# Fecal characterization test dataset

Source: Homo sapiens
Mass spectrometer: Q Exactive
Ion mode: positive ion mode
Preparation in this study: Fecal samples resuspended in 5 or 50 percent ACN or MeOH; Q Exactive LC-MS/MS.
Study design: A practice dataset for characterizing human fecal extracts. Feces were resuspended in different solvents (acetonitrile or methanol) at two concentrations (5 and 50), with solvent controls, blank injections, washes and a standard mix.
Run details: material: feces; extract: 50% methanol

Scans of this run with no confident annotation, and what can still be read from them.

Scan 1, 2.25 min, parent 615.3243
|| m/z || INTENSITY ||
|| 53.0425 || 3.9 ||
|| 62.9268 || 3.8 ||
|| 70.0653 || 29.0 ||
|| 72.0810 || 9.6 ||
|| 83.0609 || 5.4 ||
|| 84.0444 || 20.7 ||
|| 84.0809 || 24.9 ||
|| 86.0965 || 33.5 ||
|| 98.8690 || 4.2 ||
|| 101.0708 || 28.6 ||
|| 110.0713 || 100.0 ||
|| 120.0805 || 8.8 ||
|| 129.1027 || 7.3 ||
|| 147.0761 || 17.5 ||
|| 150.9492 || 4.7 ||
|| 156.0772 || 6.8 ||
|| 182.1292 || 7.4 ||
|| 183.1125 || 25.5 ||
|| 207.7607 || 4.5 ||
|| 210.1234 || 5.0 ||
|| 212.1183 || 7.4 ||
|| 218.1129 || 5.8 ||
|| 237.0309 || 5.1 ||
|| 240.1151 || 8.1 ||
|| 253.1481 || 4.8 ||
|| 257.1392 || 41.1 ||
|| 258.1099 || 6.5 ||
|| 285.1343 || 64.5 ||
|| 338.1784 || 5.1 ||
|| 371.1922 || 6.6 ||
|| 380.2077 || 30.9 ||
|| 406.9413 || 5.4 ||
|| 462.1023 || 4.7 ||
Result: C29H43N8O7+; most likely C29H42N8O7 as [M+H]+. No structure assigned.
Peak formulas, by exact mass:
  338.1784 = C10H24N7O6+
  285.1343 = C15H17N4O2+
  258.1099 = C11H12N7O+
  218.1129 = C8H16N3O4+
  212.1183 = C13H14N3+
  210.1234 = C10H16N3O2+
  183.1125 = C9H15N2O2+
  182.1292 = C9H16N3O+
  156.0772 = C6H10N3O2+
  147.0761 = C5H11N2O3+
  129.1027 = C6H13N2O+
  120.0805 = C8H10N+
  110.0713 = C5H8N3+
  101.0708 = C4H9N2O+
  86.0965 = C5H12N+
  84.0809 = C5H10N+
  84.0444 = C4H6NO+
  83.0609 = C4H7N2+
  72.0810 = C4H10N+
  70.0653 = C4H8N+

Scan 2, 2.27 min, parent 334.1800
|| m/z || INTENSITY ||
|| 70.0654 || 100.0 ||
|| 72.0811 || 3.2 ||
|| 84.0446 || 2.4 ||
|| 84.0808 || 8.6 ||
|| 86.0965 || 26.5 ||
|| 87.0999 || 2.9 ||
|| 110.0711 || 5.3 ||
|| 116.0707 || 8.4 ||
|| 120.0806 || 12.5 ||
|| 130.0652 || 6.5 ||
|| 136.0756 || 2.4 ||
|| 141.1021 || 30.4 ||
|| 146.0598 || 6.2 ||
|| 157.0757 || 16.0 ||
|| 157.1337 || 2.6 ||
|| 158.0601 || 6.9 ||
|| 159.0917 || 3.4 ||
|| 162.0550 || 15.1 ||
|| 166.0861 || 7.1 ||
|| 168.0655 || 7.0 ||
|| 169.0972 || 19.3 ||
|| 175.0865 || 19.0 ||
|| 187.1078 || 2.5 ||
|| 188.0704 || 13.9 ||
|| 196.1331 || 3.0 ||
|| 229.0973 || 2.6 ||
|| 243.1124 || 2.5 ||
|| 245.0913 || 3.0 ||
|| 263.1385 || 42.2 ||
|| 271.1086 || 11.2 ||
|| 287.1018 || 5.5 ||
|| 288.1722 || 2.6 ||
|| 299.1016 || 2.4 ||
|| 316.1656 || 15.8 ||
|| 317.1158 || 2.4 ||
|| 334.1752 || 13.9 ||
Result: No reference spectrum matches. No formula scored well. Small ions: 169.0972 C8H13N2O2+, 157.0757 C10H9N2+, 141.1021 C7H13N2O+, 130.0652 C9H8N+, 120.0806 C8H10N+, 116.0707 C5H10NO2+, 110.0711 C5H8N3+, 86.0965 C5H12N+, 84.0808 C5H10N+, 70.0654 C4H8N+.

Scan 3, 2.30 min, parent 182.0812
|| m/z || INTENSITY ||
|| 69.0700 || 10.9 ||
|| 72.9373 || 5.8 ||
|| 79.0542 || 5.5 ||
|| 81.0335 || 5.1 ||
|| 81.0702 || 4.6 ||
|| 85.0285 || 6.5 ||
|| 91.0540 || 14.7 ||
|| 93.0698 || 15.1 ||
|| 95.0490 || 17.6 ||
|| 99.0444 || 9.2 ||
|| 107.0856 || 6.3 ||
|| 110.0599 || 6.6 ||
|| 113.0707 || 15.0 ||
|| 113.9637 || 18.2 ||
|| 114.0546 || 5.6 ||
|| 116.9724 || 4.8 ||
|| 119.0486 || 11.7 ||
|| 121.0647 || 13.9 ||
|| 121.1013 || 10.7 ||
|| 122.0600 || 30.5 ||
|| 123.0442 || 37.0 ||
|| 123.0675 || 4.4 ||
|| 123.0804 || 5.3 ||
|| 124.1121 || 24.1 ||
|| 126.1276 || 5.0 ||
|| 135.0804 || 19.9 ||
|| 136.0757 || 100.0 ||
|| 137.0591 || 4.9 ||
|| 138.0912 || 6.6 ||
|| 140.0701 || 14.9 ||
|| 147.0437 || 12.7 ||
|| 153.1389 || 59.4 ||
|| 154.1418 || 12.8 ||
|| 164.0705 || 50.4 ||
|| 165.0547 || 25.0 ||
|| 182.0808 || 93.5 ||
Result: C9H12NO3+; most likely C9H11NO3 as [M+H]+. No structure assigned.
Ranked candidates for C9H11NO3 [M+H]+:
  Tyrosine, NC(Cc1ccc(O)cc1)C(=O)O (0.48)
  not listed (0.52)
Peak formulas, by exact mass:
  182.0808 = C9H12NO3+ precursor
  165.0547 = C9H9O3+ (NH3 lost)
  164.0705 = C9H10NO2+ (H2O lost)
  147.0437 = C9H7O2+ (H2O + NH3 lost)
  140.0701 = C7H10NO2+ (C2H2O lost)
  138.0912 = C8H12NO+ (CO2 lost)
  137.0591 = C8H9O2+ (CH3NO lost)
  136.0757 = C8H10NO+ (CH2O2 lost)
  123.0804 = C8H11O+ (CHNO2 lost)
  123.0442 = C7H7O2+ (C2H5NO lost)
  122.0600 = C7H8NO+ (C2H4O2 lost)
  121.0647 = C8H9O+ (CH3NO2 lost)
  119.0486 = C8H7O+ (CH5NO2 lost)
  114.0546 = C5H8NO2+ (C4H4O lost)
  110.0599 = C6H8NO+ (C3H4O2 lost)
  107.0856 = C8H11+ (CHNO3 lost)
  99.0444 = C5H7O2+ (C4H5NO lost)
  95.0490 = C6H7O+ (C3H5NO2 lost)
  93.0698 = C7H9+ (C2H3NO3 lost)
  91.0540 = C7H7+ (C2H5NO3 lost)
  85.0285 = C4H5O2+ (C5H7NO lost)
  81.0702 = C6H9+
  81.0335 = C5H5O+
  79.0542 = C6H7+
  69.0700 = C5H9+

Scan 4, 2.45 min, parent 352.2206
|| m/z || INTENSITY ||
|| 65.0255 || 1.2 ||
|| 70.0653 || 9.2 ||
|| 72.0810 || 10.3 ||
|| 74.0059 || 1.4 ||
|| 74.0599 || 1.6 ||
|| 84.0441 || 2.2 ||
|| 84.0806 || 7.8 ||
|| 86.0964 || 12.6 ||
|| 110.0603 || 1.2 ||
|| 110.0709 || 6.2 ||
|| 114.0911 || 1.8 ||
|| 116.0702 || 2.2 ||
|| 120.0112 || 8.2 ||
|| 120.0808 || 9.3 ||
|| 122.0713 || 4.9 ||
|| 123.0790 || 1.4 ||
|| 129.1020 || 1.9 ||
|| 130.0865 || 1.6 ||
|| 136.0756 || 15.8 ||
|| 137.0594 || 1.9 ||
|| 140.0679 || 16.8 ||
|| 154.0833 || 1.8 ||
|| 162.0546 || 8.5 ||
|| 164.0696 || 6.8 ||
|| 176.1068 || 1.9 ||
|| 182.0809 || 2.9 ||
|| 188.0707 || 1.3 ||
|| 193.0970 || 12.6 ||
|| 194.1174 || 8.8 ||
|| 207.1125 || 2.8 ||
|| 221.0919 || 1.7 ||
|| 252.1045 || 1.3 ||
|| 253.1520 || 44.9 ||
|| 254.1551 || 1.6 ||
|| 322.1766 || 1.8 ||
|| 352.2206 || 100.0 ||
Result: C16H31N3NaO4+; most likely C16H31N3O4 as [M+Na]+. No structure assigned.
Peak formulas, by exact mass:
  352.2206 = C16H31N3NaO4+ precursor
  253.1520 = C11H22N2NaO3+ (C5H9NO lost)
  194.1174 = C11H16NO2+
  193.0970 = C10H13N2O2+
  182.0809 = C9H12NO3+
  176.1068 = C11H14NO+
  164.0696 = C9H10NO2+
  162.0546 = C9H8NO2+
  154.0833 = C6H13NNaO2+
  140.0679 = C5H11NNaO2+
  137.0594 = C8H9O2+
  136.0756 = C8H10NO+
  129.1020 = C6H13N2O+
  122.0713 = C6H8N3+
  120.0808 = C8H10N+
  116.0702 = C5H10NO2+
  114.0911 = C6H12NO+
  110.0709 = C5H8N3+
  86.0964 = C5H12N+
  84.0806 = C5H10N+
  84.0441 = C4H6NO+
  72.0810 = C4H10N+
  70.0653 = C4H8N+

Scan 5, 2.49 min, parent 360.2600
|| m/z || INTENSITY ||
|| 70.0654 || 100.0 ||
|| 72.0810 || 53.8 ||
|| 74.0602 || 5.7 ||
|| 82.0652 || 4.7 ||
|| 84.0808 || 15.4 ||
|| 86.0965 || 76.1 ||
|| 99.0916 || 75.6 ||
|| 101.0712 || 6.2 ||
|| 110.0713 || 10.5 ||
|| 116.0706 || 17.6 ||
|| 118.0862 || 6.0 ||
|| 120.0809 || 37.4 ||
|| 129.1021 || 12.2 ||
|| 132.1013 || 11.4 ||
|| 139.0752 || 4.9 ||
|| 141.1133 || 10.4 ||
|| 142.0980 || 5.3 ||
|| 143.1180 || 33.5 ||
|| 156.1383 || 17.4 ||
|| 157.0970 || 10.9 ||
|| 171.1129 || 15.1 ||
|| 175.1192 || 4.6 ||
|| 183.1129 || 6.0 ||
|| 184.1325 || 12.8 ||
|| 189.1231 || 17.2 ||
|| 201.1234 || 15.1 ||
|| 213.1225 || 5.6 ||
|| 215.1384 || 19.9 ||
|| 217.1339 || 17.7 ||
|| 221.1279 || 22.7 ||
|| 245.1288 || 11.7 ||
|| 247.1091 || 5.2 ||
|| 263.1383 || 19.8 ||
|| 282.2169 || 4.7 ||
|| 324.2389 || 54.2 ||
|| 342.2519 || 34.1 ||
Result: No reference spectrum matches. Tentative formulas, best first: C16H34N5O4+, score 0.90. The first would be C16H33N5O4 as [M+H]+. Assuming C16H34N5O4+: fragments: 324.2389 C16H30N5O2+, 282.2169 C15H28N3O2+, 217.1339 C13H17N2O+, 215.1384 C10H19N2O3+, 213.1225 C10H17N2O3+, 201.1234 C9H17N2O3+, 189.1231 C8H17N2O3+, 184.1325 C10H18NO2+, 183.1129 C9H15N2O2+, 175.1192 C6H15N4O2+, 171.1129 C8H15N2O2+, 157.0970 C7H13N2O2+, 156.1383 C9H18NO+, 143.1180 C7H15N2O+, 142.0980 C6H12N3O+, 141.1133 C6H13N4+, 139.0752 C8H11O2+, 132.1013 C6H14NO2+, 129.1021 C6H13N2O+, 120.0809 C8H10N+, 118.0862 C5H12NO2+, 116.0706 C5H10NO2+, 110.0713 C5H8N3+, 101.0712 C4H9N2O+, 99.0916 C5H11N2+, 86.0965 C5H12N+, 84.0808 C5H10N+, 82.0652 C5H8N+, 74.0602 C3H8NO+, 72.0810 C4H10N+, 70.0654 C4H8N+. Neutral losses: 2 H2O to 324.2389.

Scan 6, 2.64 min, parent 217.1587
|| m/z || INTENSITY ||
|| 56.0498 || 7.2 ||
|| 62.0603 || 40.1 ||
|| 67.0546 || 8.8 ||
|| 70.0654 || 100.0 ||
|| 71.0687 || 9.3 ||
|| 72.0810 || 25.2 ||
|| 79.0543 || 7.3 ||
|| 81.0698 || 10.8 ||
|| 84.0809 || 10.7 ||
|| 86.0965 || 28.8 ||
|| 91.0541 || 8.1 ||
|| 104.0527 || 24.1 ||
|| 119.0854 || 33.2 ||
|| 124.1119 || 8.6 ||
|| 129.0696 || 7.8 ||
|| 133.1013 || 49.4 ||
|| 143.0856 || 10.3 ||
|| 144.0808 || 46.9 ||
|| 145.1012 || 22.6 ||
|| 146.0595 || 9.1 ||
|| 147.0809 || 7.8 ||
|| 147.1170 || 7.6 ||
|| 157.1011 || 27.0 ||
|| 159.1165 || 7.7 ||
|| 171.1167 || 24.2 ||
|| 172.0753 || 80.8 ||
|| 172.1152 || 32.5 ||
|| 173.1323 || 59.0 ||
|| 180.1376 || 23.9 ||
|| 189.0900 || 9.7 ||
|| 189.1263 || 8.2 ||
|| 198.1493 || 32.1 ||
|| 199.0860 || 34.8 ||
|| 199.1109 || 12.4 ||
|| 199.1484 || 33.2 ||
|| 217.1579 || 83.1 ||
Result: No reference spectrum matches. No formula scored well. Neutral losses: H2O to 199.1484, C2H6O to 171.1167. Small ions: 173.1323 C13H17+, 171.1167 C13H15+, 159.1165 C12H15+, 157.1011 C12H13+, 147.1170 C11H15+, 145.1012 C11H13+, 144.0808 C10H10N+, 143.0856 C11H11+, 133.1013 C10H13+, 129.0696 C10H9+, 119.0854 C9H11+, 91.0541 C7H7+, 81.0698 C6H9+, 79.0543 C6H7+, 67.0546 C5H7+.

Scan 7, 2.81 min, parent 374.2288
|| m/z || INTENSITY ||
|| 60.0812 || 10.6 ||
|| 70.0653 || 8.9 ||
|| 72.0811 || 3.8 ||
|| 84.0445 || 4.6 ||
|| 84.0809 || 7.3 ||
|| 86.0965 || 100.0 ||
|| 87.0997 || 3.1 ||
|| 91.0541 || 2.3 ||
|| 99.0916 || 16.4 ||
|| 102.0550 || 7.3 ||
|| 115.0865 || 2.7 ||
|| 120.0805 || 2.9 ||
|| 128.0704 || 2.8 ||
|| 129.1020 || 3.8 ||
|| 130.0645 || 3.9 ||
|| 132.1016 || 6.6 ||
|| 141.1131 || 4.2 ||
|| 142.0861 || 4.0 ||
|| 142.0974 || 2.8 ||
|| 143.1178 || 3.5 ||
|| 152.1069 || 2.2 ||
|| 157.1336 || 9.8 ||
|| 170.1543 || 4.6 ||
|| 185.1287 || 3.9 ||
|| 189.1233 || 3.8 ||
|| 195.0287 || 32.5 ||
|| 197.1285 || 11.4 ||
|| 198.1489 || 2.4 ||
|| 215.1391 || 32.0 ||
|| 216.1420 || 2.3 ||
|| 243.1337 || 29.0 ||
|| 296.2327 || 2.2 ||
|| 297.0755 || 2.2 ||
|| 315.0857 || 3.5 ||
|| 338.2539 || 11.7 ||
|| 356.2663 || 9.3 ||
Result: C17H32N3O6+; most likely C17H31N3O6 as [M+H]+. No structure assigned.
Peak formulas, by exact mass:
  243.1337 = C11H19N2O4+
  215.1391 = C10H19N2O3+
  197.1285 = C10H17N2O2+
  195.0287 = C9H7O5+
  170.1543 = C10H20NO+
  157.1336 = C8H17N2O+
  142.0861 = C7H12NO2+
  132.1016 = C6H14NO2+
  102.0550 = C4H8NO2+
  99.0916 = C5H11N2+
  86.0965 = C5H12N+
  84.0809 = C5H10N+
  84.0445 = C4H6NO+
  70.0653 = C4H8N+
  60.0812 = C3H10N+

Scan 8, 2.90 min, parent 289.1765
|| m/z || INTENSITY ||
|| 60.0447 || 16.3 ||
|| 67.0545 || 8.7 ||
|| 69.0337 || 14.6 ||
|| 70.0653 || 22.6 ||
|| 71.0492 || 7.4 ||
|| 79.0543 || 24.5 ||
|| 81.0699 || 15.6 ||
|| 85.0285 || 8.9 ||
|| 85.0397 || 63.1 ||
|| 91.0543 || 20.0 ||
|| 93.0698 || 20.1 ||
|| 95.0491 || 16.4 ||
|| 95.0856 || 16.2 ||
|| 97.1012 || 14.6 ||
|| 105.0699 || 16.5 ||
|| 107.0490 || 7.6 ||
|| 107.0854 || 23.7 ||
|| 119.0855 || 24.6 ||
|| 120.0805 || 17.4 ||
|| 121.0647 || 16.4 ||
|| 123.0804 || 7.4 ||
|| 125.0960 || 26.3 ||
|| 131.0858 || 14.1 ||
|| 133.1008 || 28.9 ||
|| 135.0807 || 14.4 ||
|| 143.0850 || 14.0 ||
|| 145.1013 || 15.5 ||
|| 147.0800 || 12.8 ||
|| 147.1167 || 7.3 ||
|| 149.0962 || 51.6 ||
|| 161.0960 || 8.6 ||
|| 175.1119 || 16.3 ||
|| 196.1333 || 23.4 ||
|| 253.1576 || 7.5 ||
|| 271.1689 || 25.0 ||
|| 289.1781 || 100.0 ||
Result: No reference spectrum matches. Tentative formulas, best first: C13H25N2O5+, score 0.62; C14H21N6O+, score 0.08. The first would be C13H24N2O5 as [M+H]+. Assuming C13H25N2O5+: assigned ions: 196.1333 C11H18NO2+, 175.1119 C12H15O+, 161.0960 C11H13O+, 149.0962 C10H13O+, 147.1167 C11H15+, 147.0800 C10H11O+, 145.1013 C11H13+, 143.0850 C11H11+, 135.0807 C9H11O+, 133.1008 C10H13+, 131.0858 C10H11+, 125.0960 C8H13O+, 123.0804 C8H11O+, 121.0647 C8H9O+, 120.0805 C8H10N+, 119.0855 C9H11+, 107.0854 C8H11+, 107.0490 C7H7O+, 105.0699 C8H9+, 97.1012 C7H13+, 95.0856 C7H11+, 95.0491 C6H7O+, 93.0698 C7H9+, 91.0543 C7H7+, 85.0397 C3H5N2O+, 85.0285 C4H5O2+, 81.0699 C6H9+, 79.0543 C6H7+, 71.0492 C4H7O+, 70.0653 C4H8N+, 69.0337 C4H5O+, 67.0545 C5H7+, 60.0447 C2H6NO+.
